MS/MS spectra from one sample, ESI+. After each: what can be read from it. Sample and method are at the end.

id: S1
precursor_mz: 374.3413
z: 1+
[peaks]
57.071	25 "C4H9+"
71.086	11 "C5H11+"
85.101	6 "C6H13+"
105.070	6 "C8H9+"
132.081	12 "C9H10N+"
133.089	4
150.091	94 "C9H12NO+"
303.326	6
311.007	5
374.341	100 "C25H44NO+ precursor"
Assignment: Likely formula C25H43NO ([M+H]+, ion C25H44NO+). Likely class: Benzene and substituted derivatives. (p = 0.89). Elutes at 6.5 min.
Possible structures for C25H43NO [M+H]+ (probability): 0.10 CCCCCCCCCCCCCCCCNC(=O)c1ccc(CC)cc1 (in silico); 0.90 something else

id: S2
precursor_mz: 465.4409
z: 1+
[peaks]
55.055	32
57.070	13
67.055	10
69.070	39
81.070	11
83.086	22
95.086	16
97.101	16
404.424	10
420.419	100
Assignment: Mass differences fit CH3NO to 420.419. Low-mass fragments fit 97.101 C7H13+, 95.086 C7H11+, 83.086 C6H11+, 81.070 C6H9+, 69.070 C5H9+, 67.055 C5H7+. Elutes at 6.6 min.

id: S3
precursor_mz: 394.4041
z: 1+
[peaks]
55.055	22 "C4H7+"
57.071	20 "C4H9+"
69.070	31 "C5H9+"
71.086	9 "C5H11+"
81.070	4 "C6H9+"
83.086	18 "C6H11+"
95.086	5 "C7H11+"
97.102	9 "C7H13+"
200.201	16 "C12H26NO+ (loss of C14H26)"
394.404	100 "C26H52NO+ precursor"
Assignment: Likely formula C26H51NO ([M+H]+, ion C26H52NO+). (p = 0.73). Elutes at 6.7 min.

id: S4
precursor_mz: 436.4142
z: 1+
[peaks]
55.055	68 "C4H7+"
67.055	56 "C5H7+"
69.070	100 "C5H9+"
81.070	53 "C6H9+"
83.086	60 "C6H11+"
95.086	72 "C7H11+"
109.101	50 "C8H13+"
254.247	100 "C16H32NO+ (loss of C12H22O)"
418.404	99 "C28H52NO+ (loss of H2O)"
436.414	66 "C28H54NO2+ precursor"
Assignment: Tentative composition C28H54NO2+. (p = 0.76). Elutes at 6.3 min.

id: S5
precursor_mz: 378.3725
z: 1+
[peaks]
55.055	23 "C4H7+"
57.070	9 "C4H9+"
69.071	35 "C5H9+"
72.045	11 "C3H6NO+"
83.086	14 "C6H11+"
95.086	6 "C7H11+"
97.102	6 "C7H13+"
156.138	6 "C9H18NO+"
184.169	12 "C11H22NO+ (loss of C14H26)"
378.373	100 "C25H48NO+ precursor"
Assignment: Likely formula C25H47NO ([M+H]+, ion C25H48NO+). (p = 0.71). Elutes at 6.4 min.

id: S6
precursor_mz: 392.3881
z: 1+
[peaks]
55.055	26 "C4H7+"
57.070	11 "C4H9+"
69.071	32 "C5H9+"
72.045	13 "C3H6NO+"
74.097	6 "C4H12N+"
83.086	15 "C6H11+"
97.101	8 "C7H13+"
198.185	7 "C12H24NO+ (loss of C14H26)"
225.055	6
392.388	100 "C26H50NO+ precursor"
Assignment: Tentative composition C26H50NO+. (p = 0.81). Elutes at 6.6 min.

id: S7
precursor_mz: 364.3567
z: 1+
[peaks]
55.055	25 "C4H7+"
57.070	13 "C4H9+"
69.070	33 "C5H9+"
72.045	10 "C3H6NO+"
83.086	15 "C6H11+"
97.101	6 "C7H13+"
142.123	8 "C8H16NO+"
170.153	12 "C10H20NO+ (loss of C14H26)"
225.056	6
364.356	100 "C24H46NO+ precursor"
Assignment: Likely formula C24H45NO ([M+H]+, ion C24H46NO+). (p = 0.78). Elutes at 6.3 min.

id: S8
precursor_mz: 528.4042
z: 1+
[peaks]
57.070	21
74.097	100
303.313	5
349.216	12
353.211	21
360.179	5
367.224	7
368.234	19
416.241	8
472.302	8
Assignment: Ranked ion formulas (unconfirmed): C33H54NO4+ (score 0.11, explains 28%). Low-mass fragments fit 74.097 C4H12N+. Elutes at 6.5 min.

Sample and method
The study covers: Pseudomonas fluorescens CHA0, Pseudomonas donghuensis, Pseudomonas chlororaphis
Instrument: Q Exactive HF
Preparation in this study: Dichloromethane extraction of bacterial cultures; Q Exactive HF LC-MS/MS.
Extract: dichloromethane
Project: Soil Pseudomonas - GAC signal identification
